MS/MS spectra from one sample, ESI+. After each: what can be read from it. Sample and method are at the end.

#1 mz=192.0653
mz[146.0599]=100 (C9H8NO+ (loss of CH2O2))
mz[192.0652]=13 (C10H10NO3+ (precursor))
mz[133.0645]=4
mz[147.0632]=3
mz[118.0648]=2
Result: [M+H]+ of C10H9NO3; best candidate, uncertain: 5-hydroxyindole-3-acetic acid, O=C(O)Cc1c[nH]c2ccc(O)cc12. Retention time: 2.0 min.
Candidates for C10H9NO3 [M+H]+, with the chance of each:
  5-hydroxyindole-3-acetic acid, O=C(O)Cc1c[nH]c2ccc(O)cc12: 52%
  (2-oxo-2,3-dihydro-1H-indol-3-yl)acetic acid, O=C(O)CC1C(O)=Nc2ccccc21: 4%
  something else: 44%

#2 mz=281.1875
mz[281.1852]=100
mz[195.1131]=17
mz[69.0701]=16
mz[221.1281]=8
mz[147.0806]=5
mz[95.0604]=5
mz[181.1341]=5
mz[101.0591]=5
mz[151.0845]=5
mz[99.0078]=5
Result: Small ions: 99.0078 C4H3O3+, 95.0604 C5H7N2+, 69.0701 C5H9+. Retention time: 2.1 min.

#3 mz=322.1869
mz[136.0617]=100 (C5H6N5+ (loss of C10H18O3))
mz[322.1868]=37 (C15H24N5O3+ (precursor))
mz[84.0807]=15 (C5H10N+)
mz[178.0853]=3
mz[70.0653]=3
mz[304.1790]=3
mz[164.0704]=2
mz[86.0967]=2
mz[260.1646]=2
mz[96.0441]=2
Result: Tentative composition C15H24N5O3+. Retention time: 2.6 min.

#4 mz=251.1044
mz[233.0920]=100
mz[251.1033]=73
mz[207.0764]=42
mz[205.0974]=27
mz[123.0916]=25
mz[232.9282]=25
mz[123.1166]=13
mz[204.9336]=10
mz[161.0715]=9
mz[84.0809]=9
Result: Small ions: 123.1166 C9H15+, 123.0916 C7H11N2+, 84.0809 C5H10N+. Retention time: 1.3 min.

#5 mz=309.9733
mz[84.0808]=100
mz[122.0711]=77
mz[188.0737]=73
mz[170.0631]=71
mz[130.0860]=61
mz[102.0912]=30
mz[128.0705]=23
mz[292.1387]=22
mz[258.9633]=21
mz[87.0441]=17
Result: Small ions: 102.0912 C5H12NO+, 87.0441 C4H7O2+, 84.0808 C5H10N+. Retention time: 0.3 min.

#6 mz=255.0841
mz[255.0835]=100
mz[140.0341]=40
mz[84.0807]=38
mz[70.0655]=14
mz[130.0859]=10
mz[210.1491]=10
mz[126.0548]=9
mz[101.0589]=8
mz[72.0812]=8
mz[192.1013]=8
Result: Small ions: 126.0548 C6H8NO2+, 84.0807 C5H10N+, 72.0812 C4H10N+, 70.0655 C4H8N+. Retention time: 0.8 min.

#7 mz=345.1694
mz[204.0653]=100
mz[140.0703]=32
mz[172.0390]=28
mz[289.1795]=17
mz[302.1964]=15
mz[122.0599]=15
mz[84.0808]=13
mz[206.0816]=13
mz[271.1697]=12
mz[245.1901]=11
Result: Mass differences fit C2H2O3 to 271.1697. Small ions: 140.0703 C7H10NO2+, 122.0599 C7H8NO+, 84.0808 C5H10N+. Retention time: 2.6 min.

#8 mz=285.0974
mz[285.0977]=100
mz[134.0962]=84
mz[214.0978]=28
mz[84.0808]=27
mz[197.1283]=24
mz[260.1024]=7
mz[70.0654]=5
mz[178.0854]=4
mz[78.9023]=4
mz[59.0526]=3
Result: Ranked ion formulas (unconfirmed): C14H13N4O3+ (score 0.81, explains 68%). Top candidate: [M+H]+ of C14H12N4O3. If C14H13N4O3+: main product ions: 214.0978 C12H12N3O+, 70.0654 C4H8N+. Retention time: 2.0 min.

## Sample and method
Organism or sample type: Mus musculus
Acquired on: Q Exactive
Run details: sleep: ad libitum; treatment: MV; strain: C57BL/6N; method: C18 reverse phase, positive mode, Q Exactive; material: stool; time: pre sleep deprivation; extract: methanol-water (1:1); latitude and longitude as deposited: 42.06 N, 87.67 W
Title: ONR Primary - Stool
